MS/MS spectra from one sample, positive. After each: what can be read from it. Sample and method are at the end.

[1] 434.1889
mass=58.065; h=3; label=C3H8N+
mass=70.065; h=8; label=C4H8N+
mass=72.081; h=26; label=C4H10N+
mass=84.081; h=9; label=C5H10N+
mass=99.055; h=3; label=C4H7N2O+
mass=107.994; h=6; label=C2H6NS2+
mass=110.097; h=3; label=C7H12N+
mass=112.039; h=9; label=C5H6NO2+
mass=112.112; h=7; label=C7H14N+
mass=127.087; h=26; label=C6H11N2O+
mass=151.087; h=4; label=C8H11N2O+
mass=159.059; h=8; label=C6H11N2OS+
mass=169.097; h=23; label=C8H13N2O2+
mass=183.113; h=2; label=C9H15N2O2+
mass=201.069; h=14
mass=240.171; h=2; label=C12H22N3O2+ (C5H10N2O2S2 lost)
mass=272.142; h=3; label=C12H22N3O2S+ (C5H10N2O2S lost)
mass=306.131; h=3; label=C12H24N3O2S2+ (C5H8N2O2 lost)
mass=323.156; h=5; label=C12H27N4O2S2+ (C5H5NO2 lost)
mass=392.178; h=3; label=C15H30N5O3S2+ (C2H2O lost)
mass=416.180; h=4
mass=434.189; h=100; label=C17H32N5O4S2+ precursor
Best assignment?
Likely formula C17H31N5O4S2 ([M+H]+, ion C17H32N5O4S2+). Eluted at 1.1 min.

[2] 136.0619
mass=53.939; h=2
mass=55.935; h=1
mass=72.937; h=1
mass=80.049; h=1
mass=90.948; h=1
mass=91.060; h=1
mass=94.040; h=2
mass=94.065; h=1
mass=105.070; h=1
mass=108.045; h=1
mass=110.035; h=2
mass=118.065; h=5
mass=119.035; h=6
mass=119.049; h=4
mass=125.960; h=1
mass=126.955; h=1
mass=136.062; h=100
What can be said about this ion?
Composition C5H6N5+; not identified further. Eluted at 1.1 min.

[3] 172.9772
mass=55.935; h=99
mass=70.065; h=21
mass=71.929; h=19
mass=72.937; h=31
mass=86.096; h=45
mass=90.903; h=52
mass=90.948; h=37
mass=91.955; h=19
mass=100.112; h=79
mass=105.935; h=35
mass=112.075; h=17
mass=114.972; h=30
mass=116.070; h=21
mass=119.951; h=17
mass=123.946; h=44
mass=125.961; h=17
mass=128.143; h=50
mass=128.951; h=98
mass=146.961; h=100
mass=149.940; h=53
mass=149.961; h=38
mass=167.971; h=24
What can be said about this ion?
Likely inorganic or metal-containing ion. Eluted at 1.2 min.

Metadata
Species: Mus musculus
Instrument: Q Exactive
Genotype: Baat knockout
Extract: 70% methanol
Material: feces
Dataset: BAAT knockout mouse metabolome
MassIVE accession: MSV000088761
